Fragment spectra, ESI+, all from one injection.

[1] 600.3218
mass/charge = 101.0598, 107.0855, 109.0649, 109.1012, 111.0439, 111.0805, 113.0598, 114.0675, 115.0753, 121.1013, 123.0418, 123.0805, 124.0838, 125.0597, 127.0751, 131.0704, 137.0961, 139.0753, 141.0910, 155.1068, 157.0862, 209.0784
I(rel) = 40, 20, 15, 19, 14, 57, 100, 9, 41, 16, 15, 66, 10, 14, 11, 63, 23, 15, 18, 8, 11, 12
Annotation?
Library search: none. Formula: undetermined. Low-mass fragments fit 157.0862 C8H13O3+, 155.1068 C9H15O2+, 141.0910 C8H13O2+, 137.0961 C9H13O+, 131.0704 C6H11O3+, 127.0751 C7H11O2+, 125.0597 C7H9O2+, 121.1013 C9H13+, 115.0753 C6H11O2+, 113.0598 C6H9O2+, 111.0805 C7H11O+, 111.0439 C6H7O2+, 109.1012 C8H13+, 109.0649 C7H9O+, 107.0855 C8H11+, 101.0598 C5H9O2+. RT 6.5 min.

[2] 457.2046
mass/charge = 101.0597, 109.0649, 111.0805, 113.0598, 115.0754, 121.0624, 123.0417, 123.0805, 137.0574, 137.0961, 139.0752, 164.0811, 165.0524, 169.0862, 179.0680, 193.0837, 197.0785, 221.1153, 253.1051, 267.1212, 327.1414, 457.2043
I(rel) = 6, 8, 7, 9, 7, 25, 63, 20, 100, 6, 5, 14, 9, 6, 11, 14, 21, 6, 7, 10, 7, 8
annotation = C5H9O2+, C7H9O+, C7H11O+, C6H9O2+, C6H11O2+, C6H10NaO+, C5H8NaO2+, -, C6H10NaO2+, C9H13O+, C8H11O2+, -, C7H10NaO3+, C9H13O3+, C8H12NaO3+, C9H14NaO3+, C8H14NaO4+, C11H18NaO3+, C11H18NaO5+, C12H20NaO5+, C14H24NaO7+, precursor
Which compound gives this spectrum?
Likely formula C20H34O10 ([M+Na]+, ion C20H34NaO10+). Estimated probability 0.81. RT 6.5 min.

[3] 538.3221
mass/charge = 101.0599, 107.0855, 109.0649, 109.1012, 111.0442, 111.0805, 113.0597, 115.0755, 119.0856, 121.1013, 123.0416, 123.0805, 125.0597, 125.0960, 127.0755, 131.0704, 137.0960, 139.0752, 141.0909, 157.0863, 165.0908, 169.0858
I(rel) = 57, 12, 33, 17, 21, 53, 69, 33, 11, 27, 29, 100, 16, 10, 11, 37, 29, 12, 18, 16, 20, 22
annotation = C5H9O2+, C8H11+, C7H9O+, C8H13+, C6H7O2+, C7H11O+, C6H9O2+, C6H11O2+, C9H11+, C9H13+, -, -, C7H9O2+, C8H13O+, C7H11O2+, C6H11O3+, C9H13O+, C8H11O2+, C8H13O2+, C8H13O3+, C10H13O2+, C9H13O3+
Annotation?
Likely formula C25H44O11 ([M+NH4]+, ion C25H48NO11+). Estimated probability 0.85. RT 6.5 min.

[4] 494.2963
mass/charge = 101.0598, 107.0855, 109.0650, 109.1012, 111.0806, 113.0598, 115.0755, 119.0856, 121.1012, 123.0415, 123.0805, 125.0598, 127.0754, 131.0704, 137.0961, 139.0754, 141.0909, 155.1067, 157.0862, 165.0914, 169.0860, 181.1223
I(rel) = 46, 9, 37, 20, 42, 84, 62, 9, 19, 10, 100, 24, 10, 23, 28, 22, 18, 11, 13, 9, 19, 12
annotation = C5H9O2+, C8H11+, C7H9O+, C8H13+, C7H11O+, C6H9O2+, C6H11O2+, C9H11+, C9H13+, -, -, C7H9O2+, C7H11O2+, C6H11O3+, C9H13O+, C8H11O2+, C8H13O2+, C9H15O2+, C8H13O3+, C10H13O2+, C9H13O3+, C11H17O2+
Best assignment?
Likely formula C23H40O10 ([M+NH4]+, ion C23H44NO10+). Estimated probability 0.87. RT 6.6 min.

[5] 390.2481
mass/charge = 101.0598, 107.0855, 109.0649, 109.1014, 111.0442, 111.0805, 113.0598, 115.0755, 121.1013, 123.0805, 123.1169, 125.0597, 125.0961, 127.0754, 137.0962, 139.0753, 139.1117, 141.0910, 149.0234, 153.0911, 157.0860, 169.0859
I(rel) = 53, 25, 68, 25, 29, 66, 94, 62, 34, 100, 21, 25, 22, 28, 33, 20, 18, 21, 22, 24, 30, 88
annotation = C5H9O2+, C8H11+, C7H9O+, C8H13+, C6H7O2+, C7H11O+, C6H9O2+, C6H11O2+, C9H13+, -, C9H15+, C7H9O2+, C8H13O+, C7H11O2+, C9H13O+, C8H11O2+, C9H15O+, C8H13O2+, C8H5O3+, C9H13O2+, C8H13O3+, C9H13O3+
Which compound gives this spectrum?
Likely formula C19H32O7 ([M+NH4]+, ion C19H36NO7+). Estimated probability 0.80. RT 6.8 min.

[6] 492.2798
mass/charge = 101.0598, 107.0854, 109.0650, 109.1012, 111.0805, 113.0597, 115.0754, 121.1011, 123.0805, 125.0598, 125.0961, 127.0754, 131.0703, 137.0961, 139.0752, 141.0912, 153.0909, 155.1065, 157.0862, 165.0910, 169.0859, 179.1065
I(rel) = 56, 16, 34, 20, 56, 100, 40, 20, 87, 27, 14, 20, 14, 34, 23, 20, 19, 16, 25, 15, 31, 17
annotation = C5H9O2+, C8H11+, C7H9O+, C8H13+, C7H11O+, C6H9O2+, C6H11O2+, C9H13+, -, C7H9O2+, C8H13O+, C7H11O2+, C6H11O3+, C9H13O+, C8H11O2+, C8H13O2+, C9H13O2+, C9H15O2+, C8H13O3+, C10H13O2+, C9H13O3+, C11H15O2+
What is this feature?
Likely formula C23H38O10 ([M+NH4]+, ion C23H42NO10+). Estimated probability 0.85. RT 6.8 min.

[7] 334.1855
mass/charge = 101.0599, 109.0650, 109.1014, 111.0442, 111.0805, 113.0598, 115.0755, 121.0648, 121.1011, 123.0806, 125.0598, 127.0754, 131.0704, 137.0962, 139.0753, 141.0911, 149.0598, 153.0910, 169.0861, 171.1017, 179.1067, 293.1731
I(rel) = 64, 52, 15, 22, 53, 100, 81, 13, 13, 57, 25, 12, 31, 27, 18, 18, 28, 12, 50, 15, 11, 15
annotation = C5H9O2+, C7H9O+, C8H13+, C6H7O2+, C7H11O+, C6H9O2+, C6H11O2+, C8H9O+, C9H13+, -, C7H9O2+, C7H11O2+, C6H11O3+, C9H13O+, C8H11O2+, C8H13O2+, C9H9O2+, C9H13O2+, C9H13O3+, C9H15O3+, C11H15O2+, -
What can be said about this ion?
Likely formula C15H24O7 ([M+NH4]+, ion C15H28NO7+). Estimated probability 0.88. RT 6.8 min.

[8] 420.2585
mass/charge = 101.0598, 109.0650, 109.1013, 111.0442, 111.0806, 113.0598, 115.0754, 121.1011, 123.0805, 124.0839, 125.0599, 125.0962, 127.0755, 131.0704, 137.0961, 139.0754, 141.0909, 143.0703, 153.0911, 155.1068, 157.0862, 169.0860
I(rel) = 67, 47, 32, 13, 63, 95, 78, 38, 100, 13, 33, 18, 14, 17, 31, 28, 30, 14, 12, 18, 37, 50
annotation = C5H9O2+, C7H9O+, C8H13+, C6H7O2+, C7H11O+, C6H9O2+, C6H11O2+, C9H13+, -, -, C7H9O2+, C8H13O+, C7H11O2+, C6H11O3+, C9H13O+, C8H11O2+, C8H13O2+, C7H11O3+, C9H13O2+, C9H15O2+, C8H13O3+, C9H13O3+
Annotation?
Likely formula C20H34O8 ([M+NH4]+, ion C20H38NO8+). Estimated probability 0.88. RT 6.9 min.

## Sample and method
Organism: Chitinophaga sp. YR627
Acquired on: Q Exactive
Strain: Chitinophaga sp. YR627
Extract: methanol-water (1:1)
Method: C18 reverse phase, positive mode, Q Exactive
Medium: R2A
Material: culture supernatant
Dataset: Populus trees 153 microbial isolates
